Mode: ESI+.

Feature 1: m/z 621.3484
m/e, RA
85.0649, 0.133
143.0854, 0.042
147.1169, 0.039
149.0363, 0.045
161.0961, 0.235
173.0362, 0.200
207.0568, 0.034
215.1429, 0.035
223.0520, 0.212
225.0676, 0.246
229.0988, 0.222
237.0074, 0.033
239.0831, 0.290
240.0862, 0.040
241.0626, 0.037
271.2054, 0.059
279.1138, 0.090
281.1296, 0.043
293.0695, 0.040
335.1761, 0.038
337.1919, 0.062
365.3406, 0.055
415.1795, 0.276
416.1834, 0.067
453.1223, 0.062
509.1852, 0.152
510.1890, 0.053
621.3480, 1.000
By mass alone: 147.1169 C11H15+, 143.0854 C11H11+, 85.0649 C5H9O+. Elutes at 8.7 min.

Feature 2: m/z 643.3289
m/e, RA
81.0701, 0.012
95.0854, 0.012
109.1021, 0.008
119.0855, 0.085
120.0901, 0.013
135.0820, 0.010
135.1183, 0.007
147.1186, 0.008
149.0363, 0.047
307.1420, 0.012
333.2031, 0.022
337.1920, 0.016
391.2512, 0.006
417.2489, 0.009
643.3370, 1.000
By mass alone: 119.0855 C9H11+, 95.0854 C7H11+, 81.0701 C6H9+. Elutes at 8.7 min.

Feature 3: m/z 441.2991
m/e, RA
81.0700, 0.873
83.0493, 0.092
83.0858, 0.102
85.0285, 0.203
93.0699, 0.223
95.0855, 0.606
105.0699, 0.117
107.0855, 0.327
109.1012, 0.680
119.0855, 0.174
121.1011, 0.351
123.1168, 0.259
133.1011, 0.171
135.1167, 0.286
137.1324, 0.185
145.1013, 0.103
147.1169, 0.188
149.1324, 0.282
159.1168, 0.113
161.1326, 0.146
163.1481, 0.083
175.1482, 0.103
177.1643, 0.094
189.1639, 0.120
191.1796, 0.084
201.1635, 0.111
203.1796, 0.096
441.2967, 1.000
Tentative composition C26H42NaO4+. This ion alone may not settle the call. Estimated probability 0.71. Elutes at 8.7 min.
Peak formulas, by exact mass: 441.2967: precursor | 203.1796: C15H23+ | 201.1635: C15H21+ | 191.1796: C14H23+ | 189.1639: C14H21+ | 177.1643: C13H21+ | 175.1482: C13H19+ | 163.1481: C12H19+ | 161.1326: C12H17+ | 159.1168: C12H15+ | 149.1324: C11H17+ | 147.1169: C11H15+ | 145.1013: C11H13+ | 137.1324: C10H17+ | 133.1011: C10H13+ | 119.0855: C9H11+ | 109.1012: C8H13+ | 107.0855: C8H11+ | 105.0699: C8H9+ | 95.0855: C7H11+ | 93.0699: C7H9+ | 85.0285: C4H5O2+ | 83.0858: C6H11+ | 83.0493: C5H7O+ | 81.0700: C6H9+

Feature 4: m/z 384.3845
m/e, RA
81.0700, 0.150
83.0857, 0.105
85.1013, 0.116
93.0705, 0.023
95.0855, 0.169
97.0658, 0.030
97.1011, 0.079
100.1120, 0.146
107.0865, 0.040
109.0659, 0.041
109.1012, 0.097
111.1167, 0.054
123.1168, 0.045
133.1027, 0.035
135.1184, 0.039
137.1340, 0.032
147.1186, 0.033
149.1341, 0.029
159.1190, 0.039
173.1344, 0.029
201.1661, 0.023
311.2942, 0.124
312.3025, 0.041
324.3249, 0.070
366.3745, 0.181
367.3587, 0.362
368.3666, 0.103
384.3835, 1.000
Likely formula C24H49NO2 ([M+H]+, ion C24H50NO2+). Estimated probability 0.94. Elutes at 8.7 min.
Possible structures for C24H49NO2 [M+H]+ (probability): NAE 22:0, CCCCCCCCCCCCCCCCCCCCCC(=O)NCCO 0.25 | not listed 0.75
Peak formulas, by exact mass: 384.3835: precursor | 367.3587: C24H47O2+ | 366.3745: C24H48NO+ | 324.3249: C21H42NO+ | 311.2942: C20H39O2+ | 111.1167: C8H15+ | 109.1012: C8H13+ | 100.1120: C6H14N+ | 97.1011: C7H13+ | 97.0658: C6H9O+ | 95.0855: C7H11+ | 93.0705: C7H9+ | 85.1013: C6H13+ | 83.0857: C6H11+ | 81.0700: C6H9+

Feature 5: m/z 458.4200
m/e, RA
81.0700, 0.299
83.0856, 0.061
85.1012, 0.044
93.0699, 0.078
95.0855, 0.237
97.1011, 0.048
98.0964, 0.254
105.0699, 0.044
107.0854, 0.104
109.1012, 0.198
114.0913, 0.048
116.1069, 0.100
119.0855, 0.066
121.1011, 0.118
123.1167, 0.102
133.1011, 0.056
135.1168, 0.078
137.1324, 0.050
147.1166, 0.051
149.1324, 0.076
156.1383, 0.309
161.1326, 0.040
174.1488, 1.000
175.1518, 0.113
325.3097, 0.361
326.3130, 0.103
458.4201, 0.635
Tentative composition C27H56NO4+. Estimated probability 0.51. Elutes at 8.7 min.
Peak formulas, by exact mass: 458.4201: precursor | 325.3097: C21H41O2+ | 174.1488: C9H20NO2+ | 161.1326: C12H17+ | 156.1383: C9H18NO+ | 149.1324: C11H17+ | 147.1166: C11H15+ | 137.1324: C10H17+ | 133.1011: C10H13+ | 119.0855: C9H11+ | 116.1069: C6H14NO+ | 114.0913: C6H12NO+ | 109.1012: C8H13+ | 107.0854: C8H11+ | 105.0699: C8H9+ | 98.0964: C6H12N+ | 97.1011: C7H13+ | 95.0855: C7H11+ | 93.0699: C7H9+ | 85.1012: C6H13+ | 83.0856: C6H11+ | 81.0700: C6H9+

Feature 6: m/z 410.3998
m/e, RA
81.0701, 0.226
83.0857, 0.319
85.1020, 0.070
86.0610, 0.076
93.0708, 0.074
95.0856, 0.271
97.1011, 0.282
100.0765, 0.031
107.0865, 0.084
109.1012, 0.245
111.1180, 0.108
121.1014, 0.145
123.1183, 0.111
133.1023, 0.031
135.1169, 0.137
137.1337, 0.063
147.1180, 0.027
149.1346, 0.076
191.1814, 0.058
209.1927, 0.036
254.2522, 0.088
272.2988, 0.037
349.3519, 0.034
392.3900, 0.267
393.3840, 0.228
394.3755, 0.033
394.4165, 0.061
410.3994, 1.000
Tentative composition C26H52NO2+. Estimated probability 0.70. Elutes at 8.7 min.
Peak formulas, by exact mass: 410.3994: precursor | 392.3900: C26H50NO+ | 109.1012: C8H13+ | 100.0765: C5H10NO+ | 97.1011: C7H13+ | 95.0856: C7H11+ | 93.0708: C7H9+ | 86.0610: C4H8NO+ | 85.1020: C6H13+ | 83.0857: C6H11+ | 81.0701: C6H9+

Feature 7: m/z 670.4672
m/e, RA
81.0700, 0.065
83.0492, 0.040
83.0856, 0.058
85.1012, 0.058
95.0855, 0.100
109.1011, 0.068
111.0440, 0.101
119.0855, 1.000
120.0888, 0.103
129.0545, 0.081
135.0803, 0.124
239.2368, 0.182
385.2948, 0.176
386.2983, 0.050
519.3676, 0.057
Likely formula C40H60O7 ([M+NH4]+, ion C40H64NO7+). Estimated probability 0.78. Elutes at 8.8 min.
Peak formulas, by exact mass: 519.3676: C31H51O6+ | 385.2948: C22H41O5+ | 239.2368: C16H31O+ | 135.0803: C9H11O+ | 129.0545: C6H9O3+ | 119.0855: C9H11+ | 111.0440: C6H7O2+ | 109.1011: C8H13+ | 95.0855: C7H11+ | 85.1012: C6H13+ | 83.0856: C6H11+ | 83.0492: C5H7O+ | 81.0700: C6H9+

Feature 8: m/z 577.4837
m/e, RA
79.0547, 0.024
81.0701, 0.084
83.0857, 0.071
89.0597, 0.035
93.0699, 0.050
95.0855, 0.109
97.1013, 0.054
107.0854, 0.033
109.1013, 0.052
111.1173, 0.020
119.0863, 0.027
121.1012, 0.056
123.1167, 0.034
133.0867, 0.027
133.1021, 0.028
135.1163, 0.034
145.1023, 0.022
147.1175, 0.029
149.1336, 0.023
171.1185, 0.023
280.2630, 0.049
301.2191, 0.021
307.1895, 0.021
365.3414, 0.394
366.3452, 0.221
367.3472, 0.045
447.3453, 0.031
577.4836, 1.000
Tentative composition C36H65O5+. Estimated probability 0.59. Elutes at 8.8 min.
Peak formulas, by exact mass: 577.4836: precursor | 447.3453: C28H47O4+ | 365.3414: C24H45O2+ | 307.1895: C18H27O4+ | 147.1175: C11H15+ | 133.1021: C10H13+ | 119.0863: C9H11+ | 111.1173: C8H15+ | 109.1013: C8H13+ | 107.0854: C8H11+ | 97.1013: C7H13+ | 95.0855: C7H11+ | 93.0699: C7H9+ | 83.0857: C6H11+ | 81.0701: C6H9+ | 79.0547: C6H7+

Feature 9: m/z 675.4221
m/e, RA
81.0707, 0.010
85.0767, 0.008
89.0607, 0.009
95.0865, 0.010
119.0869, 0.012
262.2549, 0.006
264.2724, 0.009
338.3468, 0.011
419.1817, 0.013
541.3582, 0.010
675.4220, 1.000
Tentative composition C40H60NaO7+. This ion alone may not settle the call. Elutes at 8.8 min.

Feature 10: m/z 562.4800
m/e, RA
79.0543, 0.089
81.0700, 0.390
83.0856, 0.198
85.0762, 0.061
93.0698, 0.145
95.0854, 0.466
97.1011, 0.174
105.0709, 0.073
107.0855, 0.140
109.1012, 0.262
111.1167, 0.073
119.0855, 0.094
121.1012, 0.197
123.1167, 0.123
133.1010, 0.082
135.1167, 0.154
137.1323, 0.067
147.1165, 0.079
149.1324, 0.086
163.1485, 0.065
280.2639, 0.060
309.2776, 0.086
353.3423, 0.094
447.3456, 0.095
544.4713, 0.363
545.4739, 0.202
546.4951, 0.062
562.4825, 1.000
Tentative composition C35H64NO4+. A better scan would help confirm this. Estimated probability 0.82. Elutes at 8.8 min.
Peak formulas, by exact mass: 562.4825: precursor | 544.4713: C35H62NO3+ | 447.3456: C28H47O4+ | 353.3423: C23H45O2+ | 309.2776: C20H37O2+ | 280.2639: C18H34NO+ | 163.1485: C12H19+ | 149.1324: C11H17+ | 147.1165: C11H15+ | 137.1323: C10H17+ | 133.1010: C10H13+ | 119.0855: C9H11+ | 111.1167: C8H15+ | 109.1012: C8H13+ | 107.0855: C8H11+ | 97.1011: C7H13+ | 95.0854: C7H11+ | 93.0698: C7H9+ | 83.0856: C6H11+ | 81.0700: C6H9+ | 79.0543: C6H7+

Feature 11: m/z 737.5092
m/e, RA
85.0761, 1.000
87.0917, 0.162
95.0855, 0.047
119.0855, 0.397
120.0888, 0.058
By mass alone: 119.0855 C9H11+, 87.0917 C4H11N2+, 85.0761 C4H9N2+. Elutes at 8.9 min.

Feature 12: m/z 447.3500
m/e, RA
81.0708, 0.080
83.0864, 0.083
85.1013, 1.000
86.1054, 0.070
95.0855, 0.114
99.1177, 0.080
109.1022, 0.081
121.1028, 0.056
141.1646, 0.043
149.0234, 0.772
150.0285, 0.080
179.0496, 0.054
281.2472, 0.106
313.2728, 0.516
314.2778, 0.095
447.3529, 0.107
By mass alone: 99.1177 C7H15+, 95.0855 C7H11+, 85.1013 C6H13+, 83.0864 C6H11+. Ranked ion formulas (unconfirmed): C25H51O4S+ (66% of fragment height). Elutes at 8.9 min.

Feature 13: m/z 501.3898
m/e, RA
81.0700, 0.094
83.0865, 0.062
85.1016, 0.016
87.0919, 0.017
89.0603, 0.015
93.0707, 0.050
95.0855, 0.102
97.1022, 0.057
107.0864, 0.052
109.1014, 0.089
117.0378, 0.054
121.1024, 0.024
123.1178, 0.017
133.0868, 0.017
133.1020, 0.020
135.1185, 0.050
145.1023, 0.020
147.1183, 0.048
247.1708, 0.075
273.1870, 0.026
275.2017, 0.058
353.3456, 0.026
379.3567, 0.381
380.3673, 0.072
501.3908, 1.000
By mass alone: 133.1020 C10H13+, 109.1014 C8H13+, 107.0864 C8H11+, 95.0855 C7H11+, 93.0707 C7H9+, 81.0700 C6H9+. Elutes at 8.9 min.

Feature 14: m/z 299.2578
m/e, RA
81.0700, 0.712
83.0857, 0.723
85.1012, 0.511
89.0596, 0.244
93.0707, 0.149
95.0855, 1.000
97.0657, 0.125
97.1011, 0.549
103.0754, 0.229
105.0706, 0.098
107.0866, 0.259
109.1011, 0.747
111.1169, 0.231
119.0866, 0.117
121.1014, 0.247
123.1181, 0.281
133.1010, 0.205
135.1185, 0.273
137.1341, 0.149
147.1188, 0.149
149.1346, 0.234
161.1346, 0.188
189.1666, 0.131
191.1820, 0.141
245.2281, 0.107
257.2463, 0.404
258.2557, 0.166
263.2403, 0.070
Mass differences fit C2H2O to 257.2463. Ranked ion formulas (unconfirmed): C18H35O3+ (72% of fragment height). Under C18H35O3+: assigned ions: 257.2463 C16H33O2+, 133.1010 C10H13+, 111.1169 C8H15+, 109.1011 C8H13+, 105.0706 C8H9+, 103.0754 C5H11O2+, 97.1011 C7H13+, 97.0657 C6H9O+, 95.0855 C7H11+, 93.0707 C7H9+, 85.1012 C6H13+, 83.0857 C6H11+, 81.0700 C6H9+. Elutes at 9.0 min.

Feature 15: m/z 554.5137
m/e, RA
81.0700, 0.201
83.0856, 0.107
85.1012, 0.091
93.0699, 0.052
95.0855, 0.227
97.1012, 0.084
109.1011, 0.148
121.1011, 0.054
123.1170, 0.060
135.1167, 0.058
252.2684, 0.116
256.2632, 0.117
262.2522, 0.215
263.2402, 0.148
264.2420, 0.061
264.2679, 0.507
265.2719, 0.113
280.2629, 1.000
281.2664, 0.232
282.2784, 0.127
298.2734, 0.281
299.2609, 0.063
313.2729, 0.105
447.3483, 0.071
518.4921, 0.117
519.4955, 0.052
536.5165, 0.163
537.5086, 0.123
Likely formula C34H67NO4 ([M+H]+, ion C34H68NO4+). Estimated probability 0.98. Elutes at 9.0 min.
Peak formulas, by exact mass: 518.4921: C34H64NO2+ | 313.2729: C19H37O3+ | 298.2734: C18H36NO2+ | 282.2784: C18H36NO+ | 280.2629: C18H34NO+ | 264.2679: C18H34N+ | 262.2522: C18H32N+ | 256.2632: C16H34NO+ | 252.2684: C17H34N+ | 109.1011: C8H13+ | 97.1012: C7H13+ | 95.0855: C7H11+ | 93.0699: C7H9+ | 85.1012: C6H13+ | 83.0856: C6H11+ | 81.0700: C6H9+

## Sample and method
Organisms in the study include: Homo sapiens, Propionibacterium acnes
Acquired on: Q Exactive
Preparation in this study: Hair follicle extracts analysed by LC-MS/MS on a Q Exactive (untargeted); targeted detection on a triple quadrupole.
Dataset: hair follicles propimycin detection
